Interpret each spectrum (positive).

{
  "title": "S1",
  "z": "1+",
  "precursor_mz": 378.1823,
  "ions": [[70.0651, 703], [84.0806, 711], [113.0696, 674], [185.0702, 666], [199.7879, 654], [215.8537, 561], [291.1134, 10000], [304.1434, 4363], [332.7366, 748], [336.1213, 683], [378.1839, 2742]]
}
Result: Fragments with one fitting formula: 84.0806 C5H10N+, 70.0651 C4H8N+. Tentative formulas, best first: C19H25FN3O4+, score 0.17. Retention 2.0 min.

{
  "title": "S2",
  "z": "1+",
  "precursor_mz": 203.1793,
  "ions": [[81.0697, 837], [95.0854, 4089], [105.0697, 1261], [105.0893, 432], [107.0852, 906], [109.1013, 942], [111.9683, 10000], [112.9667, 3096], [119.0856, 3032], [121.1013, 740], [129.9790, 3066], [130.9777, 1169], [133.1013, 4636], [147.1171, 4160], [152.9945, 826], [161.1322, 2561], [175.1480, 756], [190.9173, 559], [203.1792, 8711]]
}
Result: Composition C15H23+; not identified further. Retention 8.3 min.
Assigned peaks: 203.1792 C15H23+ precursor | 175.1480 C13H19+ (loss of C2H4) | 161.1322 C12H17+ (loss of C3H6) | 147.1171 C11H15+ (loss of C4H8) | 133.1013 C10H13+ (loss of C5H10) | 121.1013 C9H13+ (loss of C6H10) | 119.0856 C9H11+ (loss of C6H12) | 109.1013 C8H13+ (loss of C7H10) | 107.0852 C8H11+ (loss of C7H12) | 105.0697 C8H9+ (loss of C7H14) | 95.0854 C7H11+ (loss of C8H12) | 81.0697 C6H9+ (loss of C9H14)

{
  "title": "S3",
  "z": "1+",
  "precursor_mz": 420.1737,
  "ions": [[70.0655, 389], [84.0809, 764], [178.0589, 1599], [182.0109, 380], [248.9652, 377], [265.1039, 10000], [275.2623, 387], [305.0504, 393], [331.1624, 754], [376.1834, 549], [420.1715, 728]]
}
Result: Fragments with one fitting formula: 84.0809 C5H10N+. Tentative formulas, best first: C18H27N3NaO7+, score 0.32. Retention 2.2 min.

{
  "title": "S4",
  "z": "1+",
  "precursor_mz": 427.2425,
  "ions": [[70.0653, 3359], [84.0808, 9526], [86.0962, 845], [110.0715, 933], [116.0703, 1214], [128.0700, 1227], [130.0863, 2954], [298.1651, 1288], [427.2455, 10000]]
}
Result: Fragments with one fitting formula: 130.0863 C6H12NO2+, 116.0703 C5H10NO2+, 110.0715 C5H8N3+, 86.0962 C5H12N+, 84.0808 C5H10N+, 70.0653 C4H8N+. Often a marker: 84.0808 (lysine or pipecolate immonium), 70.0653 (proline immonium); isomers are possible. Tentative formulas, best first: C21H35N2O7+, score 0.36. Retention 0.5 min.

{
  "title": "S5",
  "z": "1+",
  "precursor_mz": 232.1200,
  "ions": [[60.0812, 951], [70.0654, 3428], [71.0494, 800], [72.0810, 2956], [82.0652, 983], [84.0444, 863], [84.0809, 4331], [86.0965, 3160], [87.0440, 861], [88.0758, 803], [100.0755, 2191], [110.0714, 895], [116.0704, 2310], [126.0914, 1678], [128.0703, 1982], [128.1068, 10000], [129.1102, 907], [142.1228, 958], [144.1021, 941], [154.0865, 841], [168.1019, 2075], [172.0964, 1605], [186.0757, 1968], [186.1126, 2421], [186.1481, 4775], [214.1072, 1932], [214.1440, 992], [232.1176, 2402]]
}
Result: Fragments with one fitting formula: 154.0865 C8H12NO2+, 144.1021 C7H14NO2+, 142.1228 C8H16NO+, 128.1068 C7H14NO+, 126.0914 C7H12NO+, 110.0714 C5H8N3+, 100.0755 C5H10NO+, 88.0758 C4H10NO+, 86.0965 C5H12N+, 84.0809 C5H10N+, 84.0444 C4H6NO+, 82.0652 C5H8N+, 72.0810 C4H10N+, 71.0494 C4H7O+, 70.0654 C4H8N+, 60.0812 C3H10N+. Often a marker: 86.0965 (leucine or isoleucine immonium), 84.0809 (lysine or pipecolate immonium), 70.0654 (proline immonium); isomers are possible. Retention 0.5 min.

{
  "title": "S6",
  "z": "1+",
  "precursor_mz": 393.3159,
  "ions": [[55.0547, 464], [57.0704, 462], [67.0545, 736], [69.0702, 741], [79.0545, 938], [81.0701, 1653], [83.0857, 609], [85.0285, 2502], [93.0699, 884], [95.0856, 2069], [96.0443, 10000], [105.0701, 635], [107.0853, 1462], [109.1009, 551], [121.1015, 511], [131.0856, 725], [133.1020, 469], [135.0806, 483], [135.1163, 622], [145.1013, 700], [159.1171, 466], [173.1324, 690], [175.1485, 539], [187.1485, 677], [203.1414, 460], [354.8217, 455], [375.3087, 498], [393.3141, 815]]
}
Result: Fragments with one fitting formula: 173.1324 C13H17+, 145.1013 C11H13+, 135.1163 C10H15+, 131.0856 C10H11+, 121.1015 C9H13+, 109.1009 C8H13+, 107.0853 C8H11+, 105.0701 C8H9+, 96.0443 C5H6NO+, 95.0856 C7H11+, 93.0699 C7H9+, 85.0285 C4H5O2+, 83.0857 C6H11+, 81.0701 C6H9+, 79.0545 C6H7+, 69.0702 C5H9+, 67.0545 C5H7+. Retention 5.7 min.

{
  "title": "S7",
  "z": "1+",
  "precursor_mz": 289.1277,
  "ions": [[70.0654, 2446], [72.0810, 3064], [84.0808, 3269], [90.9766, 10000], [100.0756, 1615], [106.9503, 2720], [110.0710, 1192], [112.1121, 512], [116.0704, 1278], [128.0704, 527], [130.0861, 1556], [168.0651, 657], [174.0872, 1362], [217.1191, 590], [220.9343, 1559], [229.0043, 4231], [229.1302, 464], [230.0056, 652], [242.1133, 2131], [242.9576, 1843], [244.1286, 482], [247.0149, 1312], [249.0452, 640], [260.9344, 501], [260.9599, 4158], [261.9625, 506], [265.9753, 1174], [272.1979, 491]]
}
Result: Fragments with one fitting formula: 174.0872 C6H12N3O3+, 130.0861 C6H12NO2+, 128.0704 C6H10NO2+, 116.0704 C5H10NO2+, 112.1121 C7H14N+, 110.0710 C5H8N3+, 100.0756 C5H10NO+, 84.0808 C5H10N+, 72.0810 C4H10N+, 70.0654 C4H8N+. Often a marker: 84.0808 (lysine or pipecolate immonium), 70.0654 (proline immonium); isomers are possible. Retention 0.2 min.

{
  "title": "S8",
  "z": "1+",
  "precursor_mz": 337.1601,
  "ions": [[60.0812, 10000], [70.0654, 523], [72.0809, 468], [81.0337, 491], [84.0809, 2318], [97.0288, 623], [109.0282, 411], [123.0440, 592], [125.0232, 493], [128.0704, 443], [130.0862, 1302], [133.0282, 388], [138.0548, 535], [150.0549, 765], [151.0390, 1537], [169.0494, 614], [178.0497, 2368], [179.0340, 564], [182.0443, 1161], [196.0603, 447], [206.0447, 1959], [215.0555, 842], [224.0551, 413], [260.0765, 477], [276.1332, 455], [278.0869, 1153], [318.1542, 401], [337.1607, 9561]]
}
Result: Neutral losses: C3H9N to 278.0869. Tentative formulas, best first: C13H25N2O8+, score 0.74. Top candidate: [M+H]+ of C13H24N2O8. Under C13H25N2O8+: main product ions: 278.0869 C10H16NO8+, 260.0765 C10H14NO7+, 224.0551 C10H10NO5+, 206.0447 C10H8NO4+, 182.0443 C8H8NO4+, 179.0340 C9H7O4+, 178.0497 C9H8NO3+, 169.0494 C8H9O4+, 151.0390 C8H7O3+, 150.0549 C8H8NO2+, 138.0548 C7H8NO2+, 130.0862 C6H12NO2+, 128.0704 C6H10NO2+, 125.0232 C6H5O3+, 123.0440 C7H7O2+, 109.0282 C6H5O2+, 97.0288 C5H5O2+, 84.0809 C5H10N+, 81.0337 C5H5O+, 72.0809 C4H10N+, 70.0654 C4H8N+, 60.0812 C3H10N+. Retention 0.3 min.

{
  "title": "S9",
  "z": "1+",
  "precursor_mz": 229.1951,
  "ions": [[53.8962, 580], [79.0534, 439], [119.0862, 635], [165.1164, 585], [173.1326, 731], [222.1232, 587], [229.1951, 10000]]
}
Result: Tentative composition C17H25+. Retention 8.3 min.
Assigned peaks: 229.1951 C17H25+ precursor | 173.1326 C13H17+ (loss of C4H8) | 119.0862 C9H11+ (loss of C8H14) | 79.0534 C6H7+ (loss of C11H18)

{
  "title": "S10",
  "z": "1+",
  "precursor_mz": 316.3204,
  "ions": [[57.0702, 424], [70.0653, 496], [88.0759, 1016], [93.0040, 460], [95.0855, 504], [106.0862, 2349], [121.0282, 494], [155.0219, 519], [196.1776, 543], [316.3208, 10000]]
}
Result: Tentative composition C19H42NO2+. Retention 6.0 min.
Assigned peaks: 316.3208 C19H42NO2+ precursor | 106.0862 C4H12NO2+ | 95.0855 C7H11+ | 88.0759 C4H10NO+ | 70.0653 C4H8N+ | 57.0702 C4H9+
Ranked candidates: FA 19:0, CCCCCCCCCCCCCCCCCCC(=O)O as [M+NH4]+ 0.30 | Methyl stearate, CCCCCCCCCCCCCCCCCC(=O)OC as [M+NH4]+ 0.08 | 2-[2-hydroxyethyl(pentadecyl)amino]ethanol, CCCCCCCCCCCCCCCN(CCO)CCO as [M+H]+ 0.04 | not listed 0.58

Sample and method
Species: Mus musculus
MS platform: Q Exactive
Preparation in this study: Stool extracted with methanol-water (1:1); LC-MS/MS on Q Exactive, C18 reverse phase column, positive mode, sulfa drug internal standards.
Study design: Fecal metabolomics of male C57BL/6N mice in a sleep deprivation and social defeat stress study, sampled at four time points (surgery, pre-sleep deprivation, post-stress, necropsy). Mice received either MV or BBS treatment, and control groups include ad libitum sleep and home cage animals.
Treatment: MV
Material: stool
Extract: methanol-water (1:1)
Time: pre sleep deprivation
Method: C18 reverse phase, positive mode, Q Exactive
Strain: C57BL/6N
Sleep: ad libitum
Latitude and longitude as deposited: 42.06 N, 87.67 W
Dataset: ONR Primary - Stool
MassIVE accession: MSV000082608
